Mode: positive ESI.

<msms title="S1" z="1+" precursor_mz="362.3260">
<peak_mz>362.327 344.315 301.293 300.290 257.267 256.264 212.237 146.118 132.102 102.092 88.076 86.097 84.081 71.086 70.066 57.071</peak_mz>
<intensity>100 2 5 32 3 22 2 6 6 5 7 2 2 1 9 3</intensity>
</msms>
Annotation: [M+H]+ of C20H43NO4; a weak lead is CCCCCCCCCCCCN(CCOCCO)CCOCCO or something close to it. Class: Organonitrogen compounds. tR 131 s.
Ranked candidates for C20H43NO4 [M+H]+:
  CCCCCCCCCCCCN(CCOCCO)CCOCCO 56%
  not listed 44%
Annotated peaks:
  362.327 = C20H44NO4+ precursor
  344.315 = C20H42NO3+ (loss of H2O)
  300.290 = C18H38NO2+ (loss of C2H6O2)
  256.264 = C16H34NO+ (loss of C4H10O3)
  212.237 = C14H30N+ (loss of C6H14O4)
  146.118 = C7H16NO2+
  132.102 = C6H14NO2+
  102.092 = C5H12NO+
  88.076 = C4H10NO+
  86.097 = C5H12N+
  84.081 = C5H10N+
  71.086 = C5H11+
  70.066 = C4H8N+
  57.071 = C4H9+

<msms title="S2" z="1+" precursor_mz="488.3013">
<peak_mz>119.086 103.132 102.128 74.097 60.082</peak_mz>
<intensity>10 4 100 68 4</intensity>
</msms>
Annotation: By mass alone: 102.128 C6H16N+, 74.097 C4H12N+. tR 132 s.

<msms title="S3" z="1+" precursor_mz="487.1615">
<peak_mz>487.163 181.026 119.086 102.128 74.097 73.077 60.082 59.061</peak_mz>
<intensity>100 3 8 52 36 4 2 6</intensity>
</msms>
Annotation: Ion formula probably C20H34NaO8P2+. This ion alone may not settle the call. tR 132 s.

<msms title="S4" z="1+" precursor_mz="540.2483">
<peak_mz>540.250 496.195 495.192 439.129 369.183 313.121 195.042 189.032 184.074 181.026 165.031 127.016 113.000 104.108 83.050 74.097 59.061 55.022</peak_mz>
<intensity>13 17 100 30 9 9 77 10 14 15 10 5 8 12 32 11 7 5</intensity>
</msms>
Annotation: Precursor loses C2H7N to 495.192. By mass alone: 104.108 C5H14NO+, 74.097 C4H12N+, 59.061 C2H7N2+. tR 132 s.

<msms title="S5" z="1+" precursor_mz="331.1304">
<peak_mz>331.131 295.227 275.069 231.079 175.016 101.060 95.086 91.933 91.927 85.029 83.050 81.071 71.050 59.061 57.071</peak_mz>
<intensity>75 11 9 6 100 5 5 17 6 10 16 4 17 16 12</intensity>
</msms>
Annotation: Ion formula probably C12H24N2NaO5S+. The call may need more than this one scan. tR 134 s.
Annotated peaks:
  331.131 = C12H24N2NaO5S+ precursor
  275.069 = C8H16N2NaO5S+ (loss of C4H8)
  101.060 = C5H9O2+
  95.086 = C7H11+
  85.029 = C4H5O2+
  83.050 = C5H7O+
  81.071 = C6H9+
  71.050 = C4H7O+
  59.061 = C2H7N2+
  57.071 = C4H9+

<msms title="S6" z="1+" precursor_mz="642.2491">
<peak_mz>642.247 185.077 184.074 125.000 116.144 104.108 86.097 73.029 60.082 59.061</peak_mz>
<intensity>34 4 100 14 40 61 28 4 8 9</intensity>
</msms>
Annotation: By mass alone: 116.144 C7H18N+, 104.108 C5H14NO+, 86.097 C5H12N+, 60.082 C3H10N+, 59.061 C2H7N2+. Possible markers: 104.108 (choline). tR 134 s.

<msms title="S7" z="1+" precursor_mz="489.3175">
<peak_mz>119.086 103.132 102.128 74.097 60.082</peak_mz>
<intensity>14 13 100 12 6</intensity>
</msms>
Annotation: By mass alone: 102.128 C6H16N+, 74.097 C4H12N+, 60.082 C3H10N+. Ranked ion formulas (unconfirmed): C24H45N2O8+ 0.13. tR 134 s.

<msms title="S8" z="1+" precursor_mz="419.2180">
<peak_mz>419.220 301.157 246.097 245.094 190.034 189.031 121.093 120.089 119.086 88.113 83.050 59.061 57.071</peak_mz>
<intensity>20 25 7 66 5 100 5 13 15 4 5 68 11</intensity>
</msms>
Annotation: By mass alone: 59.061 C2H7N2+, 57.071 C4H9+. Ranked ion formulas (unconfirmed): C22H31N2O6+ 0.16. tR 134 s.

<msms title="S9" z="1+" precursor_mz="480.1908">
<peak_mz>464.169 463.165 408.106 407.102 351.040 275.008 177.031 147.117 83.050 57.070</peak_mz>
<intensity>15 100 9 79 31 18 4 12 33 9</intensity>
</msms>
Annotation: Ion formula probably C20H36NO8P2+. tR 135 s.
Ranked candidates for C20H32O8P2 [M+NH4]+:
  COP1(=O)OCC2(CO1)COP(=O)(Oc1ccc(C(C)(C)C)cc1C(C)(C)C)OC2 (in silico) 12%
  not listed 88%
Annotated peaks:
  463.165 = C20H33O8P2+ (loss of NH3)
  407.102 = C16H25O8P2+ (loss of C4H11N)
  351.040 = C12H17O8P2+ (loss of C8H19N)
  275.008 = C6H13O8P2+
  177.031 = C6H10O4P+
  147.117 = C11H15+
  83.050 = C5H7O+
  57.070 = C4H9+

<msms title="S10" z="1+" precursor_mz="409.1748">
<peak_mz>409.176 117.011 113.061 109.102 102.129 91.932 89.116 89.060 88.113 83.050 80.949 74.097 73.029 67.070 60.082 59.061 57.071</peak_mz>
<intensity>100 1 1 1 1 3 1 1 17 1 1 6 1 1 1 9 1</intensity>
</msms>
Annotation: By mass alone: 102.129 C6H16N+, 89.060 C4H9O2+, 88.113 C5H14N+, 74.097 C4H12N+, 73.029 C3H5O2+, 59.061 C2H7N2+, 57.071 C4H9+. tR 135 s.

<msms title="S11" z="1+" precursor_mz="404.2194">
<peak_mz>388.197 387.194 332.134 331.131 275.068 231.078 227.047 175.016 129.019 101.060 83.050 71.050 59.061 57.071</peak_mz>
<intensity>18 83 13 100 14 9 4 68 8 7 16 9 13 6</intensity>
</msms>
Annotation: Likely metal adduct ion. tR 135 s.

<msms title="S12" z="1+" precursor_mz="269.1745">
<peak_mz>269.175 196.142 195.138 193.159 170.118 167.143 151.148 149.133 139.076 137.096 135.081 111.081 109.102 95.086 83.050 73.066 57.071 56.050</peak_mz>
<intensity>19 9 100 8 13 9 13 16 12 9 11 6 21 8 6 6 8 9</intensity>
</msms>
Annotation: Likely formula C15H24O4 ([M+H]+, ion C15H25O4+). tR 136 s.
Annotated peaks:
  269.175 = C15H25O4+ precursor
  195.138 = C12H19O2+ (loss of C3H6O2)
  193.159 = C13H21O+ (loss of C2H4O3)
  167.143 = C11H19O+ (loss of C4H6O3)
  151.148 = C11H19+ (loss of C4H6O4)
  149.133 = C11H17+ (loss of C4H8O4)
  139.076 = C8H11O2+ (loss of C7H14O2)
  137.096 = C9H13O+ (loss of C6H12O3)
  135.081 = C9H11O+ (loss of C6H14O3)
  111.081 = C7H11O+ (loss of C8H14O3)
  109.102 = C8H13+ (loss of C7H12O4)
  95.086 = C7H11+ (loss of C8H14O4)
  83.050 = C5H7O+ (loss of C10H18O3)
  73.066 = C4H9O+ (loss of C11H16O3)
  57.071 = C4H9+

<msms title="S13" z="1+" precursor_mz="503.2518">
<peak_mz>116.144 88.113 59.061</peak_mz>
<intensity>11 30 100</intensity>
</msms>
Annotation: By mass alone: 116.144 C7H18N+, 88.113 C5H14N+, 59.061 C2H7N2+. tR 137 s.

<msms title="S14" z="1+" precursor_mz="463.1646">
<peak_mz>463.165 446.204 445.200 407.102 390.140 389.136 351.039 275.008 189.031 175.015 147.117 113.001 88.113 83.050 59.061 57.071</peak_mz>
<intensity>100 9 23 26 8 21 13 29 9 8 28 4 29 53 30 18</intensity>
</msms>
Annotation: Ion formula probably C20H33O8P2+. A better scan would help confirm this. tR 138 s.
Ranked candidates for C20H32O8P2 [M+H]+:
  COP1(=O)OCC2(CO1)COP(=O)(Oc1ccc(C(C)(C)C)cc1C(C)(C)C)OC2 (in silico) 10%
  not listed 90%
Annotated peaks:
  463.165 = C20H33O8P2+ precursor
  407.102 = C16H25O8P2+ (loss of C4H8)
  351.039 = C12H17O8P2+ (loss of C8H16)
  275.008 = C6H13O8P2+ (loss of C14H20)
  189.031 = C7H10O4P+
  175.015 = C6H8O4P+
  147.117 = C11H15+
  113.001 = CH6O4P+
  83.050 = C5H7O+
  57.071 = C4H9+

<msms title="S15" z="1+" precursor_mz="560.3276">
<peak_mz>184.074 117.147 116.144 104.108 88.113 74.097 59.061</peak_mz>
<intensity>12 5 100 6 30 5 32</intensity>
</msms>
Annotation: By mass alone: 116.144 C7H18N+, 104.108 C5H14NO+, 88.113 C5H14N+, 74.097 C4H12N+, 59.061 C2H7N2+. tR 138 s.

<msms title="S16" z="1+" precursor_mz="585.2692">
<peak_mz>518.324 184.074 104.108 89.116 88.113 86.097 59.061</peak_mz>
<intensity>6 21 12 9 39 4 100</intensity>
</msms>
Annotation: By mass alone: 104.108 C5H14NO+, 88.113 C5H14N+, 59.061 C2H7N2+. tR 139 s.

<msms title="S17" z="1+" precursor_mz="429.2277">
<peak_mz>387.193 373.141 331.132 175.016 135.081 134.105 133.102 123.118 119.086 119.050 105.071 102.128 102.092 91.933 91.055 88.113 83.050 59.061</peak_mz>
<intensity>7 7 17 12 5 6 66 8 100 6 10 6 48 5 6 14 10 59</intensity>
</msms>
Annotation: Likely formula C25H32O6 ([M+H]+, ion C25H33O6+). A better scan would help confirm this. tR 139 s.
Annotated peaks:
  135.081 = C9H11O+
  133.102 = C10H13+
  123.118 = C9H15+
  119.086 = C9H11+
  119.050 = C8H7O+
  105.071 = C8H9+
  91.055 = C7H7+
  83.050 = C5H7O+

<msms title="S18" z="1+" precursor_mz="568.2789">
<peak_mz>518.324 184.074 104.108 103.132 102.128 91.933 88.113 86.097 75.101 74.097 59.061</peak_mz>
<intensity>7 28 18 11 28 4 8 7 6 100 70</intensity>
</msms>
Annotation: By mass alone: 104.108 C5H14NO+, 102.128 C6H16N+, 88.113 C5H14N+, 86.097 C5H12N+, 74.097 C4H12N+, 59.061 C2H7N2+. Possible markers: 104.108 (choline). tR 139 s.

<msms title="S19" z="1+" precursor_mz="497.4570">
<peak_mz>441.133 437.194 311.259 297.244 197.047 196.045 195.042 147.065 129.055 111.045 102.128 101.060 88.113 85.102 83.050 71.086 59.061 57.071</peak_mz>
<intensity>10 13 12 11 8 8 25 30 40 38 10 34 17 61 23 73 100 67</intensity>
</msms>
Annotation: The ion is C31H61O4+. tR 140 s.
Annotated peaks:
  311.259 = C19H35O3+ (loss of C12H26O)
  297.244 = C18H33O3+
  147.065 = C6H11O4+
  129.055 = C6H9O3+
  111.045 = C6H7O2+
  101.060 = C5H9O2+
  85.102 = C6H13+
  83.050 = C5H7O+
  71.086 = C5H11+
  57.071 = C4H9+

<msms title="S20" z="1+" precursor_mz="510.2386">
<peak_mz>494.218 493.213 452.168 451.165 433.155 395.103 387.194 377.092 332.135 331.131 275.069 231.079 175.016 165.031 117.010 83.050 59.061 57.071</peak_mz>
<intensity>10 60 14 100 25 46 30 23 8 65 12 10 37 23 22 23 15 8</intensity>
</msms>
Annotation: Likely formula C22H38O8P2 ([M+NH4]+, ion C22H42NO8P2+). tR 141 s.
Annotated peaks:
  493.213 = C22H39O8P2+ (loss of NH3)
  451.165 = C19H33O8P2+ (loss of C3H9N)
  433.155 = C19H31O7P2+ (loss of C3H11NO)
  395.103 = C15H25O8P2+ (loss of C7H17N)
  231.079 = C10H16O4P+
  175.016 = C6H8O4P+
  165.031 = C5H10O4P+
  83.050 = C5H7O+
  57.071 = C4H9+

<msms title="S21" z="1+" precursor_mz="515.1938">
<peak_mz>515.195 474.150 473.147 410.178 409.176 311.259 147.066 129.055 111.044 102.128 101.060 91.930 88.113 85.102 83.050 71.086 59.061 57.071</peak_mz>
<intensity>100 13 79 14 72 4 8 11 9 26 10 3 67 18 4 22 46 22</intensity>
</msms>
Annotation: Ion formula probably C22H38NaO8P2+. This ion alone may not settle the call. tR 142 s.

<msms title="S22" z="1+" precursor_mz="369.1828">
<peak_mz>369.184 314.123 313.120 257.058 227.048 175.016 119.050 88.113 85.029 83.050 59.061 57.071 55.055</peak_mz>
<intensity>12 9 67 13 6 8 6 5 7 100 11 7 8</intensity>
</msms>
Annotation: Ion formula probably C21H25N2O4+. A better scan would help confirm this. tR 142 s.
Annotated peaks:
  369.184 = C21H25N2O4+ precursor
  313.120 = C17H17N2O4+ (loss of C4H8)
  257.058 = C13H9N2O4+ (loss of C8H16)
  227.048 = C12H7N2O3+ (loss of C9H18O)
  119.050 = C8H7O+
  88.113 = C5H14N+
  85.029 = C4H5O2+
  83.050 = C5H7O+
  59.061 = C2H7N2+
  57.071 = C4H9+
  55.055 = C4H7+

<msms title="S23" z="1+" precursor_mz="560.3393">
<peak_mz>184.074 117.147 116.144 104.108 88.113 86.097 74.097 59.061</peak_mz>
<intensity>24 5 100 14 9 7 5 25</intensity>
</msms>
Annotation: Ion formula probably C28H51NO8P+. This ion alone may not settle the call. tR 143 s.
Annotated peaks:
  116.144 = C7H18N+
  104.108 = C5H14NO+
  88.113 = C5H14N+
  86.097 = C5H12N+
  74.097 = C4H12N+

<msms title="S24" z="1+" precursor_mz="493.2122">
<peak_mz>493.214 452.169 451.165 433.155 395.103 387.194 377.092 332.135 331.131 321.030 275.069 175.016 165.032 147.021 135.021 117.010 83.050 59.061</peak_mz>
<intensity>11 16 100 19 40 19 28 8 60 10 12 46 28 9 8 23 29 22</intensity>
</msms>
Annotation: Ion formula probably C22H39O8P2+. This ion alone may not settle the call. tR 143 s.
Annotated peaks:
  493.214 = C22H39O8P2+ precursor
  451.165 = C19H33O8P2+ (loss of C3H6)
  433.155 = C19H31O7P2+ (loss of C3H8O)
  395.103 = C15H25O8P2+ (loss of C7H14)
  377.092 = C15H23O7P2+ (loss of C7H16O)
  321.030 = C11H15O7P2+ (loss of C11H24O)
  175.016 = C6H8O4P+
  165.032 = C5H10O4P+
  147.021 = C5H8O3P+
  135.021 = C4H8O3P+
  83.050 = C5H7O+

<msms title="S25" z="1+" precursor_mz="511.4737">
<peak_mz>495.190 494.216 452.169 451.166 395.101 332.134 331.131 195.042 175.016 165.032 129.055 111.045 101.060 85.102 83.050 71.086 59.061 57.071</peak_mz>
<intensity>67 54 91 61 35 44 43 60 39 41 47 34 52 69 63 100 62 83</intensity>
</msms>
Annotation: Ion formula probably C32H63O4+. Some main peaks are unassigned, so the spectrum may be mixed. tR 143 s.

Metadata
Organism or sample type: Homo sapiens
MS platform: Q-Exactive
Preparation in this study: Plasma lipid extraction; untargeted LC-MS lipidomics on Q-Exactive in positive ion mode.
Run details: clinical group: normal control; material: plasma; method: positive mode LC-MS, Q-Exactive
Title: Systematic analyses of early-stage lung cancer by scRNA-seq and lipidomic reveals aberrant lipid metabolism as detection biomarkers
